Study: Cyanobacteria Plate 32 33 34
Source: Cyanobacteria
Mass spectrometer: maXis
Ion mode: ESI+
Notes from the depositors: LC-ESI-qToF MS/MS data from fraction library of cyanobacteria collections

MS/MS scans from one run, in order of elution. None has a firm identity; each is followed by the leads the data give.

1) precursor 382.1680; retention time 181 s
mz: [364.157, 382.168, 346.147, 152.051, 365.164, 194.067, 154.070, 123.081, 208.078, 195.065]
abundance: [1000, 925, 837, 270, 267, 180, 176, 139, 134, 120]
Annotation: Tentative composition C20H21FN5O2+. (p = 0.57).
Peak assignments: 194.067 C7H8N5O2+ | 195.065 C11H7N4+ | 346.147 C20H17FN5+ | 364.157 C20H19FN5O+ | 365.164 C20H20FN5O+• | 382.168 C20H21FN5O2+ (precursor)

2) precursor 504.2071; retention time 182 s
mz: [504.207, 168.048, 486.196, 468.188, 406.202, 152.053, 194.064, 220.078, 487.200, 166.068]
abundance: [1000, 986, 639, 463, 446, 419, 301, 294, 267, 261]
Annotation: Precursor loses H2O to 486.196. No confident formula. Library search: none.

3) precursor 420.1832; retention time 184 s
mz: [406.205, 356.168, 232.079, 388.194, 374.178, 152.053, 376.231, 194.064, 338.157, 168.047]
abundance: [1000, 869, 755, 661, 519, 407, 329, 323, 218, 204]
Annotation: Precursor loses CH2O2 to 374.178, CH2O2 + H2O to 356.168. No confident formula. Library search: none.
